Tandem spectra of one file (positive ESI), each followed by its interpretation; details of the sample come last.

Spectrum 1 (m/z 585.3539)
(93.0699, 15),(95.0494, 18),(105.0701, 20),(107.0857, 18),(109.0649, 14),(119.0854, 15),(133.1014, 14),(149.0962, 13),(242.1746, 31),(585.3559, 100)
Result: C33H49N2O7+; most likely C33H48N2O7 as [M+H]+. No structure assigned. This scan alone may not settle the call. (p = 0.79). Observed at 7.5 min.
Peak formulas, by exact mass: 93.0699 = C7H9+; 95.0494 = C6H7O+; 105.0701 = C8H9+; 107.0857 = C8H11+; 109.0649 = C7H9O+; 119.0854 = C9H11+; 133.1014 = C10H13+; 149.0962 = C10H13O+; 242.1746 = C13H24NO3+; 585.3559 = C33H49N2O7+ precursor

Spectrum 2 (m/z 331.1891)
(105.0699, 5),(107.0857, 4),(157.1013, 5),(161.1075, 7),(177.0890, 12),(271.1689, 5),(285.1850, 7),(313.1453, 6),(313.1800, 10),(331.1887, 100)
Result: Neutral losses: C2H4O2 to 271.1689. By mass alone: 161.1075 C10H13N2+, 157.1013 C12H13+, 107.0857 C8H11+, 105.0699 C8H9+. No confident formula. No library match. Observed at 7.9 min.

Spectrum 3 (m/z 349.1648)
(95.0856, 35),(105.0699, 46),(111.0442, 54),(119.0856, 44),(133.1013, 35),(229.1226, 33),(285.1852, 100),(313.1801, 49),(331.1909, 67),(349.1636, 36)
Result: Ion formula C19H25O6+; adduct and structure open. May be an in-source fragment. (p = 1.00). Observed at 7.7 min.
Peak formulas, by exact mass: 95.0856 = C7H11+; 105.0699 = C8H9+; 111.0442 = C6H7O2+; 119.0856 = C9H11+; 133.1013 = C10H13+; 229.1226 = C15H17O2+; 349.1636 = C19H25O6+ precursor

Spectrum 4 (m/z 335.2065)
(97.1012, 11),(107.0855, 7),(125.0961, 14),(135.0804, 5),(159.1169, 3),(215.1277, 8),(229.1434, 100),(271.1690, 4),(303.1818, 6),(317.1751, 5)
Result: [M+H]+ of C16H30O7; a weak lead is O=C(O)CCCCCCCCC(=O)OCCOCCOCCO or something close to it. (p = 0.51). Observed at 7.5 min.
Peak formulas, by exact mass: 97.1012 = C7H13+; 107.0855 = C8H11+; 125.0961 = C8H13O+; 135.0804 = C9H11O+; 215.1277 = C11H19O4+; 229.1434 = C12H21O4+

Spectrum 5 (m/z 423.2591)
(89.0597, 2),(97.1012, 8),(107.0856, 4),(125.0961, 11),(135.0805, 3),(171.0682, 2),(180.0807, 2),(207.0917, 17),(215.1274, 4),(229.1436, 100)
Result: Best ion formula, uncertain: C20H39O9+. (p = 0.52). Observed at 7.8 min.
Peak formulas, by exact mass: 97.1012 = C7H13+; 125.0961 = C8H13O+; 215.1274 = C11H19O4+; 229.1436 = C12H21O4+

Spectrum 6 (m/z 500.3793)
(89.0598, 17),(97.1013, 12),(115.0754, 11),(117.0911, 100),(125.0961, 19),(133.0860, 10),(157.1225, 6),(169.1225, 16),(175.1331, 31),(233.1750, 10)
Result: [M+NH4]+ of C24H50O9; probably PPG (8), CC(O)COC(C)COC(C)COC(C)COC(C)COC(C)COC(C)COC(C)CO or a near isomer. Likely class: Organooxygen compounds. (p = 0.75). Observed at 7.7 min.
Possible structures for C24H50O9 [M+NH4]+ (probability): PPG (8), CC(O)COC(C)COC(C)COC(C)COC(C)COC(C)COC(C)COC(C)CO 0.40; CC(O)COC(C)COC(C)COC(C)COCC(C)OCC(C)OCC(C)OCC(C)O 0.11; OCCCOCCCOCCCOCCCOCCCOCCCOCCCOCCCO 0.07; something else 0.42
Peak formulas, by exact mass: 89.0598 = C4H9O2+; 97.1013 = C7H13+; 115.0754 = C6H11O2+; 117.0911 = C6H13O2+; 125.0961 = C8H13O+; 133.0860 = C6H13O3+; 157.1225 = C9H17O2+; 169.1225 = C10H17O2+; 175.1331 = C9H19O3+; 233.1750 = C12H25O4+

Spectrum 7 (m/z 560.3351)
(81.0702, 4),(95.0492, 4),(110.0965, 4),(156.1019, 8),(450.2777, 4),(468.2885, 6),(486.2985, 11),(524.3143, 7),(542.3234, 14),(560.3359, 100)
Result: Neutral losses: 2 H2O to 524.3143. Candidate ion formulas, none certain: C28H51NO8P+ (score 0.89, explains 100%); C33H47NNaO5+ (score 0.09, explains 100%). The first would be C28H50NO8P as [M+H]+. If C28H51NO8P+: main product ions: 542.3234 C28H49NO7P+, 524.3143 C28H47NO6P+, 486.2985 C25H45NO6P+, 468.2885 C25H43NO5P+, 450.2777 C25H41NO4P+, 156.1019 C8H14NO2+, 110.0965 C7H12N+, 95.0492 C6H7O+, 81.0702 C6H9+. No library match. Observed at 7.9 min.

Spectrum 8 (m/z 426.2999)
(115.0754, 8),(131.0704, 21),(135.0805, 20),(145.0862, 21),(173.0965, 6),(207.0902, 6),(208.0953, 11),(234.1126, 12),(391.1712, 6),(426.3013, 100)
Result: Best ion formula, uncertain: C27H40NO3+. This scan alone may not settle the call. (p = 0.80). Observed at 7.7 min.
Peak formulas, by exact mass: 115.0754 = C6H11O2+; 131.0704 = C6H11O3+; 135.0805 = C9H11O+; 145.0862 = C7H13O3+; 173.0965 = C12H13O+; 234.1126 = C13H16NO3+; 426.3013 = C27H40NO3+ precursor

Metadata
Source given for the study: environmental samples
Mass spectrometer: Q Exactive
Study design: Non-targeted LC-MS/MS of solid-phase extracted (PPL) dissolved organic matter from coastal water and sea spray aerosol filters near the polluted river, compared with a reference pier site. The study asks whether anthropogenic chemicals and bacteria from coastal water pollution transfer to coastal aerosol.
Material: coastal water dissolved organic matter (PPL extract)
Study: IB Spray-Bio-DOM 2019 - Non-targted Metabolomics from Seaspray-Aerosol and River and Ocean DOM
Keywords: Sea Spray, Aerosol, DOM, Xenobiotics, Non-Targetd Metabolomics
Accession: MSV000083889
